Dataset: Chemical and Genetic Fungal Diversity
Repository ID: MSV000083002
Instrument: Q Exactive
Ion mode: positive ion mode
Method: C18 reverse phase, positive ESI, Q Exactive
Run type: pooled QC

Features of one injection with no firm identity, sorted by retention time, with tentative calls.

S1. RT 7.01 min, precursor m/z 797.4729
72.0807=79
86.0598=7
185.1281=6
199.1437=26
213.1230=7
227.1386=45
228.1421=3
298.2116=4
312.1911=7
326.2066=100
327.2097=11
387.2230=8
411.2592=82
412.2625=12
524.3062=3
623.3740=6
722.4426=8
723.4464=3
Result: Low-mass fragments fit 86.0598 C4H8NO+, 72.0807 C4H10N+.

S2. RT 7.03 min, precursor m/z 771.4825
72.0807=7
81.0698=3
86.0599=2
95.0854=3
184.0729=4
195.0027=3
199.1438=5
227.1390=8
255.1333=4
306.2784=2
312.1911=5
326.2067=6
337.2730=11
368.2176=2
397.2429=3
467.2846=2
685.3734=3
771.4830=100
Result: Low-mass fragments fit 95.0854 C7H11+, 86.0599 C4H8NO+, 81.0698 C6H9+, 72.0807 C4H10N+.

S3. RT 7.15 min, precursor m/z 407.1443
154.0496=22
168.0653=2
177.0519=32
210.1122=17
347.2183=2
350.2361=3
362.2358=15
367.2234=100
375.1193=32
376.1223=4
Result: Losses from the precursor: CH4O to 375.1193. Low-mass fragments fit 154.0496 C7H8NO3+.

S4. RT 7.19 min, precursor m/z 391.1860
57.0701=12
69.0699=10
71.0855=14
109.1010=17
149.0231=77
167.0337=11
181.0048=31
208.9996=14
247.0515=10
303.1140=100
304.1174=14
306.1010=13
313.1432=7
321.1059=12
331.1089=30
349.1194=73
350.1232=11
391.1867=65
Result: Low-mass fragments fit 109.1010 C8H13+, 71.0855 C5H11+, 69.0699 C5H9+, 57.0701 C4H9+.

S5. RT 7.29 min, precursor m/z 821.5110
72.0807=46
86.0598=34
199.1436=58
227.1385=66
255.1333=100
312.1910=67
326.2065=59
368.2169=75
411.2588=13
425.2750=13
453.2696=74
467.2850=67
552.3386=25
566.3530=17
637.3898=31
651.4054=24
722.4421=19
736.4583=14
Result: Low-mass fragments fit 86.0598 C4H8NO+, 72.0807 C4H10N+.

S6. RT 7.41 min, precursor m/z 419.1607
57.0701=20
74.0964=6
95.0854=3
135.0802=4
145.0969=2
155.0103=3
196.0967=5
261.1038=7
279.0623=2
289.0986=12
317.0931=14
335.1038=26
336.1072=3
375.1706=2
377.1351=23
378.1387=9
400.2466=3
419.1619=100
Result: Low-mass fragments fit 145.0969 C6H13N2O2+, 135.0802 C9H11O+, 95.0854 C7H11+, 74.0964 C4H12N+, 57.0701 C4H9+.

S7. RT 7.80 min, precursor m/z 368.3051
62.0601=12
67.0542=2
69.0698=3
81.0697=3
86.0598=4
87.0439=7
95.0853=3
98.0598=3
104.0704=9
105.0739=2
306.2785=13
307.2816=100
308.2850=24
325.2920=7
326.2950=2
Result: Low-mass fragments fit 104.0704 C4H10NO2+, 87.0439 C4H7O2+, 62.0601 C2H8NO+.

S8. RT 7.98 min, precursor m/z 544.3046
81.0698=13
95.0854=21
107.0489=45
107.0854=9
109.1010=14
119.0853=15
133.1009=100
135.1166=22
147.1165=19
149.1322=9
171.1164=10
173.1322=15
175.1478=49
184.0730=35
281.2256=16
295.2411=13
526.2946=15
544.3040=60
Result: Losses from the precursor: H2O to 526.2946. Ranked ion formulas (unconfirmed): C34H42NO5+ 0.90. Assuming C34H42NO5+: main product ions: 526.2946 C34H40NO4+, 295.2411 C22H31+, 281.2256 C21H29+, 175.1478 C13H19+, 173.1322 C13H17+, 171.1164 C13H15+, 149.1322 C11H17+, 147.1165 C11H15+, 135.1166 C10H15+, 133.1009 C10H13+, 119.0853 C9H11+, 109.1010 C8H13+, 107.0854 C8H11+, 107.0489 C7H7O+, 95.0854 C7H11+, 81.0698 C6H9+.

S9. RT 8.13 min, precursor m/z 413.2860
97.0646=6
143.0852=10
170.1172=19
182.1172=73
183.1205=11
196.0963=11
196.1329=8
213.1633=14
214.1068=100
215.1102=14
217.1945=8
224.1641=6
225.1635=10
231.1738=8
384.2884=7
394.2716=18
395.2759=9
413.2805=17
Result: Low-mass fragments fit 170.1172 C9H16NO2+, 143.0852 C11H11+, 97.0646 C6H9O+.

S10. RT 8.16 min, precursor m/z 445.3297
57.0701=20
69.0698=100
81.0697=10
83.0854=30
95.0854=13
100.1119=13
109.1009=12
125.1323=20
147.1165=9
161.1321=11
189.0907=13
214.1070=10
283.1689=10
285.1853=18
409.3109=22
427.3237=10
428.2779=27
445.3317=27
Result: C28H45O4+; most likely C28H44O4 as [M+H]+. No structure assigned. Confidence 0.90.
Peak assignments: 445.3317: C28H45O4+ (precursor); 409.3109: C28H41O2+ (2 H2O lost); 285.1853: C19H25O2+ (C9H20O2 lost); 189.0907: C12H13O2+; 161.1321: C12H17+; 147.1165: C11H15+; 125.1323: C9H17+; 109.1009: C8H13+; 95.0854: C7H11+; 83.0854: C6H11+; 81.0697: C6H9+; 69.0698: C5H9+; 57.0701: C4H9+
Possible structures for C28H44O4 [M+H]+ (probability): 0.32 3beta,5alpha,9alpha-trihydroxyergosta-7,22-dien-6-one, CC(C)C(C)C=CC(C)C1CCC2C3=CC(=O)C4(O)CC(O)CCC4(C)C3(O)CCC21C; 0.07 CC(C)C(C)C=CC(C)C1CCC2C1(C)CCC1C23OOC2(C=C3O)CC(O)CCC12C; 0.04 5,9-Epidioxy-3-hydroxyergost-7-en-6-one, CC(C)C(C)CCC(C)C1CCC2C3=CC(=O)C45CC(O)CCC4(C)C3(CCC21C)OO5; 0.03 CC(C)C(C)C=CC(C)C1CCC2C1(C)CCC1C23OOC2(CC(O)CCC12C)C1OC13; 0.54 other

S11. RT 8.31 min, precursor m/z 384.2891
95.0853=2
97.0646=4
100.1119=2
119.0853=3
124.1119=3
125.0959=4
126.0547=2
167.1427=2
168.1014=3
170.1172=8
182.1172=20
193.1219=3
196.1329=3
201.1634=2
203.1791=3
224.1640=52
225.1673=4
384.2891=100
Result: Ranked ion formulas (unconfirmed): C25H38NO2+ 0.86. Assuming C25H38NO2+: main product ions: 224.1640 C13H22NO2+, 203.1791 C15H23+, 201.1634 C15H21+, 196.1329 C11H18NO2+, 193.1219 C12H17O2+, 182.1172 C10H16NO2+, 170.1172 C9H16NO2+, 168.1014 C9H14NO2+, 167.1427 C11H19O+, 126.0547 C6H8NO2+, 125.0959 C8H13O+, 124.1119 C8H14N+, 119.0853 C9H11+, 100.1119 C6H14N+, 97.0646 C6H9O+, 95.0853 C7H11+.

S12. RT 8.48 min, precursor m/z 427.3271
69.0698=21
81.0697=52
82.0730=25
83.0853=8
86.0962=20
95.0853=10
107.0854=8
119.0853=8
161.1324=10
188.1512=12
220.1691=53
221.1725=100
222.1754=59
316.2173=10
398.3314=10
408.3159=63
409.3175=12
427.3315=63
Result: Low-mass fragments fit 161.1324 C12H17+, 119.0853 C9H11+, 107.0854 C8H11+, 95.0853 C7H11+, 86.0962 C5H12N+, 83.0853 C6H11+, 81.0697 C6H9+, 69.0698 C5H9+. Commonly read as 86.0962 (leucine or isoleucine immonium), though other structures fit.

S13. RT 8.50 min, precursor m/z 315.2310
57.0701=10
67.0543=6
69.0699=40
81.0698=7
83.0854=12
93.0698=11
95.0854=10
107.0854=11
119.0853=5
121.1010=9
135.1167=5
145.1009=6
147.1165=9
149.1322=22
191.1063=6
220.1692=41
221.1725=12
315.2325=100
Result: The ion is C21H31O2+. Confidence 1.00.
Peak assignments: 315.2325: C21H31O2+ (precursor); 191.1063: C12H15O2+ (C9H16 lost); 149.1322: C11H17+ (C10H14O2 lost); 147.1165: C11H15+ (C10H16O2 lost); 145.1009: C11H13+ (C10H18O2 lost); 135.1167: C10H15+ (C11H16O2 lost); 121.1010: C9H13+ (C12H18O2 lost); 119.0853: C9H11+ (C12H20O2 lost); 107.0854: C8H11+; 95.0854: C7H11+; 93.0698: C7H9+; 83.0854: C6H11+; 81.0698: C6H9+; 69.0699: C5H9+; 67.0543: C5H7+; 57.0701: C4H9+

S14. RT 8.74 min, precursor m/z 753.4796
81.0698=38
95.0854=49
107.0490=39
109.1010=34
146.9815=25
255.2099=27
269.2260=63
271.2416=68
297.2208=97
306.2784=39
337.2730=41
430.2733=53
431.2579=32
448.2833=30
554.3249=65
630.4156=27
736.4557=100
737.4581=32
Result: Low-mass fragments fit 109.1010 C8H13+, 107.0490 C7H7O+, 95.0854 C7H11+, 81.0698 C6H9+. Ranked ion formulas (unconfirmed): C45H66N2NaO6+ 0.13.

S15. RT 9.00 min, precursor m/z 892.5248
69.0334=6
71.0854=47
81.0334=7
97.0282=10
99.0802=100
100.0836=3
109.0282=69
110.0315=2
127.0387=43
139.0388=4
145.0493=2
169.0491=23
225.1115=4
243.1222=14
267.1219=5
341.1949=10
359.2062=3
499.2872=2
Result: C44H78NO17+; most likely C44H74O17 as [M+NH4]+. No structure assigned. Confidence 0.86.
Peak assignments: 341.1949: C18H29O6+; 267.1219: C14H19O5+; 243.1222: C12H19O5+; 225.1115: C12H17O4+; 169.0491: C8H9O4+; 139.0388: C7H7O3+; 127.0387: C6H7O3+; 109.0282: C6H5O2+; 99.0802: C6H11O+; 97.0282: C5H5O2+; 81.0334: C5H5O+; 71.0854: C5H11+; 69.0334: C4H5O+

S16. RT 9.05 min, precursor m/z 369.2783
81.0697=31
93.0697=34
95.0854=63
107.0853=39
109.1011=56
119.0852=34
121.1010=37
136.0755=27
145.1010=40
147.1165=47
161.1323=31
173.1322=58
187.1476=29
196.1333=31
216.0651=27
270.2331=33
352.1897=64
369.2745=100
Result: Low-mass fragments fit 173.1322 C13H17+, 161.1323 C12H17+, 147.1165 C11H15+, 145.1010 C11H13+, 136.0755 C8H10NO+, 121.1010 C9H13+, 119.0852 C9H11+, 109.1011 C8H13+, 107.0853 C8H11+, 95.0854 C7H11+, 93.0697 C7H9+, 81.0697 C6H9+. Commonly read as 136.0755 (tyrosine immonium), though other structures fit.

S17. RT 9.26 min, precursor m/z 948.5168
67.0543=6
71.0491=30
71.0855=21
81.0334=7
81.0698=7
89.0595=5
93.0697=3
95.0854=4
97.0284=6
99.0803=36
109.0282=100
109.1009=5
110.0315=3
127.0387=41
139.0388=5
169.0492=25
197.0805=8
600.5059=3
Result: Tentative composition C46H78NO19+. Confidence 0.60.
Peak assignments: 197.0805: C10H13O4+; 169.0492: C8H9O4+; 139.0388: C7H7O3+; 127.0387: C6H7O3+; 109.1009: C8H13+; 109.0282: C6H5O2+; 99.0803: C6H11O+; 97.0284: C5H5O2+; 95.0854: C7H11+; 89.0595: C4H9O2+; 81.0698: C6H9+; 81.0334: C5H5O+; 71.0855: C5H11+; 71.0491: C4H7O+; 67.0543: C5H7+

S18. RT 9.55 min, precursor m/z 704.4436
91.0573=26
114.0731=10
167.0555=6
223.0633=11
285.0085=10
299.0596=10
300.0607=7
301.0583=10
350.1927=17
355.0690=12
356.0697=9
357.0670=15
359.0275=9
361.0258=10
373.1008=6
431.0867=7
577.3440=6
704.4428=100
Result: Tentative composition C36H63N3NaO9+. A better scan would help confirm this.

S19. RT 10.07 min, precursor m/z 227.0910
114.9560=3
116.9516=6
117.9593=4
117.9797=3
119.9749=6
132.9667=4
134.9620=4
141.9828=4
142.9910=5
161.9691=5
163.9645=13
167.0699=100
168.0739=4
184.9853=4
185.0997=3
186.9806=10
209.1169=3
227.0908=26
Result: C11H15O5+; most likely C11H14O5 as [M+H]+. No structure assigned. Confidence 0.81.
Peak assignments: 227.0908: C11H15O5+ (precursor); 167.0699: C9H11O3+ (C2H4O2 lost)

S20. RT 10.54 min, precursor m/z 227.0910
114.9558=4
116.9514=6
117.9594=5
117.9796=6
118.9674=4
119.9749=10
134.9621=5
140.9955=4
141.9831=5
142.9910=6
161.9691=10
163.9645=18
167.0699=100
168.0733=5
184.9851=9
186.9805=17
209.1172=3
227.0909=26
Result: C11H15O5+; most likely C11H14O5 as [M+H]+. No structure assigned. Confidence 0.81.
Peak assignments: 227.0909: C11H15O5+ (precursor); 167.0699: C9H11O3+ (C2H4O2 lost)

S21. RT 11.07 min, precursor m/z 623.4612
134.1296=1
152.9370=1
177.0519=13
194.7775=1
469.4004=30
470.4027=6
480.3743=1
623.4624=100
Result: Tentative composition C38H64NaO5+. This ion alone may not settle the call. Confidence 0.70.
Peak assignments: 623.4624: C38H64NaO5+ (precursor); 469.4004: C30H54NaO2+ (C8H10O3 lost); 177.0519: C8H10NaO3+

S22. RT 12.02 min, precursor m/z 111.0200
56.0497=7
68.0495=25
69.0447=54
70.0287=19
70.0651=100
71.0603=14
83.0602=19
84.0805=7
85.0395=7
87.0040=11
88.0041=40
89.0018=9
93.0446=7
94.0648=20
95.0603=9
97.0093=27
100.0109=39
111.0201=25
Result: Unknown.

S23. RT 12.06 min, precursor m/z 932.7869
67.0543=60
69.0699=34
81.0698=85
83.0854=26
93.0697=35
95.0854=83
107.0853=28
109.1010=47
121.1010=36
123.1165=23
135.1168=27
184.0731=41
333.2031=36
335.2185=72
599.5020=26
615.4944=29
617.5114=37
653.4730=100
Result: Low-mass fragments fit 135.1168 C10H15+, 123.1165 C9H15+, 121.1010 C9H13+, 109.1010 C8H13+, 107.0853 C8H11+, 95.0854 C7H11+, 93.0697 C7H9+, 83.0854 C6H11+, 81.0698 C6H9+, 69.0699 C5H9+, 67.0543 C5H7+.

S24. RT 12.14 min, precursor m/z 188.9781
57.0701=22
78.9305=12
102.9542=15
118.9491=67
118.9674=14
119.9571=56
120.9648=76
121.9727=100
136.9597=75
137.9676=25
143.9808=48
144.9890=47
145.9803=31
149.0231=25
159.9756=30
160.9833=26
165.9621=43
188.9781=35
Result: Likely inorganic or metal-containing ion. Confidence 0.80.

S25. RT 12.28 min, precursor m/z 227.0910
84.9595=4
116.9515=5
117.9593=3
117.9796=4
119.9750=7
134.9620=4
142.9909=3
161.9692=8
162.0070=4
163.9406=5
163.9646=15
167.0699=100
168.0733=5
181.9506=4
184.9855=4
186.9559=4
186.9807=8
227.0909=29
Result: C11H15O5+; most likely C11H14O5 as [M+H]+. No structure assigned. Confidence 0.80.
Peak assignments: 227.0909: C11H15O5+ (precursor); 167.0699: C9H11O3+ (C2H4O2 lost)
